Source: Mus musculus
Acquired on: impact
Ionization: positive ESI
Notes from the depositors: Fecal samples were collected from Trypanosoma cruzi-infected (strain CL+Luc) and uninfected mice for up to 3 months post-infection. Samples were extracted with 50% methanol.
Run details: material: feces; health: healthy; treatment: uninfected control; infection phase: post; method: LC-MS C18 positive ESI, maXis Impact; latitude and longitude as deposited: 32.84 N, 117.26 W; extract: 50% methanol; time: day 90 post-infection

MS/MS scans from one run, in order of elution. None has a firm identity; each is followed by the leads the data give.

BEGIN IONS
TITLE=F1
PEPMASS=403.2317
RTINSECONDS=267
273.1689 2
331.2109 100 C15H32NaO6+
332.2140 18
333.2166 2
403.2318 75 C18H36NaO8+ (precursor)
END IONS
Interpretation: Ion C18H36NaO8+, likely [M+Na]+ of C18H36O8; structure open. (p = 0.85).
Structure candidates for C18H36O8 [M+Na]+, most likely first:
- CC(O)COC(C)COC(C)COC(C)COC(C)COCCC(=O)O: 30%
- CCC(C)COCCOCCOCCOCCOCCOCCC(=O)O: 12%
- CC(O)COC(C)COC(C)COC(C)COC(C)COC(C)C(=O)O (in silico): 3%
- none of these: 55%

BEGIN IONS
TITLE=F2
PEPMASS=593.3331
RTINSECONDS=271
343.1669 100
344.1731 57
345.1781 13
466.2347 7 C26H32N3O5+
467.2410 6 C30H31N2O3+
468.2496 10
469.2559 8 C30H33N2O3+
470.2642 6
591.3184 16
593.3342 16 C33H45N4O6+ (precursor)
END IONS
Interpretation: Ion C33H45N4O6+, likely [M+H]+ of C33H44N4O6; structure open. Likely class: Tetrapyrroles and derivatives. (p = 0.88).
Structure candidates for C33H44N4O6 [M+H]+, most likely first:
- CCC1=C(C)C(=O)NC1CC1=NC(=Cc2[nH]c(CC3NC(=O)C(CC)C3C)c(C)c2CCC(=O)O)C(CCC(=O)O)=C1C (in silico): 12%
- CCC=C(C)C(Cc1[nH]c(C=C2N=C(CC3NC(=O)C(C)=C3CC)C(C)=C2CCC(=O)O)c(CCC(=O)O)c1C)NC=O: 4%
- none of these: 84%

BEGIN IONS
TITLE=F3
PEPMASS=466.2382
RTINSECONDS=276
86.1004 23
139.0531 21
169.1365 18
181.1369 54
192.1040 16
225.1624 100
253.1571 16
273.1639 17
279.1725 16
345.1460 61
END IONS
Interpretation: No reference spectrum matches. Formula: undetermined.

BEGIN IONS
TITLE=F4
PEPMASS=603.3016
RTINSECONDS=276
120.0841 21
180.1044 100 C10H14NO2+
200.0944 30 C9H14NO4+
227.1047 20 C10H15N2O4+
228.0873 15
263.1396 26
303.1716 58
313.1772 97
314.1802 19
341.1718 30
END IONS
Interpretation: Best ion formula, uncertain: C30H43N4O9+. (p = 0.53)

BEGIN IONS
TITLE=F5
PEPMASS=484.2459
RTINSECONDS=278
131.0743 7
156.0798 12
271.1458 11 C16H19N2O2+
299.1398 16
330.1581 9
331.1670 26 C18H23N2O4+
358.1542 42
359.1612 100 C19H23N2O5+
360.1633 22
482.3199 8
END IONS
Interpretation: Composition C26H34N3O6+; not identified further. Likely class: Tetrapyrroles and derivatives. A better scan would help confirm this. (p = 0.95)

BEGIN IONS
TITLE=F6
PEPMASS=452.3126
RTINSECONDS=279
110.0748 49
156.0793 30
159.1182 6 C12H15+
253.1969 6
271.2071 6 C19H27O+
330.1312 6
349.1690 15
406.3065 25
407.3080 9
452.3129 100 C24H42N3O5+ (precursor)
END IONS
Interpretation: Best ion formula, uncertain: C24H42N3O5+. (p = 0.52).
Structure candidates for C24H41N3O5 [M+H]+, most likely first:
- O=C(O)CCCCCCCCCCCCCCCCC(=O)NC(Cc1cnc[nH]1)C(=O)O (in silico): 12%
- none of these: 88%

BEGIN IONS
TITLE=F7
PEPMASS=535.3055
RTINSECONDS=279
126.0247 11
148.0078 10 C4H6NO3S+
249.1866 8 C16H25O2+
410.2919 22 C23H40NO5+
429.2325 8
447.2449 8 C22H39O7S+
462.2685 12
463.2892 33 C22H43N2O6S+
533.3434 15
535.3082 100 C25H47N2O8S+ (precursor)
END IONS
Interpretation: Ion C25H47N2O8S+, likely [M+H]+ of C25H46N2O8S; structure open. A better scan would help confirm this. (p = 0.76).
Structure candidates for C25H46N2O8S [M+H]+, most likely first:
- C[N+](C)(C)CC(CC(=O)[O-])OC(=O)CCCCCCCC=CCCCCCC(=O)NCCS(=O)(=O)O (in silico): 16%
- none of these: 84%

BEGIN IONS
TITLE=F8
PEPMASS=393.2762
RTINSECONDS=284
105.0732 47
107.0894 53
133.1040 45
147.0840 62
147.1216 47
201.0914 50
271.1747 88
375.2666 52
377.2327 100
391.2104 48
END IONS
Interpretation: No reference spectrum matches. Formula: undetermined. Losses from the precursor: H2O to 375.2666.

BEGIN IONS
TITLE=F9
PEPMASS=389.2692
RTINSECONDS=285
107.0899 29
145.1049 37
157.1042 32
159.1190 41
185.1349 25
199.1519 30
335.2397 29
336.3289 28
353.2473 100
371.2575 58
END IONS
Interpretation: Composition C24H37O4+; not identified further. A better scan would help confirm this.

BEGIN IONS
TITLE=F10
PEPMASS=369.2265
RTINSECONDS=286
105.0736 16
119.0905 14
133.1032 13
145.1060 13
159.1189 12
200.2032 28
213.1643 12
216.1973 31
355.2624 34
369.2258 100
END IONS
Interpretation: Composition C18H34NaO6+; not identified further. This ion alone may not settle the call. Some main peaks are unassigned, so the spectrum may be mixed.

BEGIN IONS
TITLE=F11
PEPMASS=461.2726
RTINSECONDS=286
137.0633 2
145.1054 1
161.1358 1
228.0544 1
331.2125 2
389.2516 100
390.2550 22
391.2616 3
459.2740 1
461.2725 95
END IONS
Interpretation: Ion C21H42NaO9+, likely [M+Na]+ of C21H42O9; structure open. (p = 0.78).
Structure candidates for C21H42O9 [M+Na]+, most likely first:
- CC(O)COC(C)COC(C)COC(C)COC(C)COC(C)COCCC(=O)O: 24%
- CC(O)COC(C)COC(C)COC(C)COC(C)COC(C)COC(C)C(=O)O (in silico): 11%
- none of these: 65%

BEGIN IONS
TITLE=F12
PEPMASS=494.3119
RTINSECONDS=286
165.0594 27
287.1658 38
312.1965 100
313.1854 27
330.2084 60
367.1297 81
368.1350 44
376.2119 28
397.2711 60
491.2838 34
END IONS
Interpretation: Best ion formula, uncertain: C27H44NO7+. The call may need more than this one scan.

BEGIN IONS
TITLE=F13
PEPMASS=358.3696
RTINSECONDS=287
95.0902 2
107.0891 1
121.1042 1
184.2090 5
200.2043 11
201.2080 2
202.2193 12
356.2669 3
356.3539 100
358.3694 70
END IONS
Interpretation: Ion C22H48NO2+, likely [M]+ of C22H48NO2; structure open.

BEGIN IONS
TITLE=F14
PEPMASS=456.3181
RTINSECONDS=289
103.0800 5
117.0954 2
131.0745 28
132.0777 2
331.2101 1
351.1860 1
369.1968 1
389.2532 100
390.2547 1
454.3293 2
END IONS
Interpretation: Best ion formula, uncertain: C21H46NO9+. A better scan would help confirm this.

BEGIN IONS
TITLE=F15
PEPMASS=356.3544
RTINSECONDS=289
105.0757 2
119.0905 1
133.1055 2
145.1073 2
159.1209 2
184.2089 4 C12H26N+
200.2037 9 C12H26NO+
202.2197 9 C12H28NO+
213.1656 1
356.3546 100 C22H46NO2+ (precursor)
END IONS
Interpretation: Best ion formula, uncertain: C22H46NO2+. (p = 0.87)
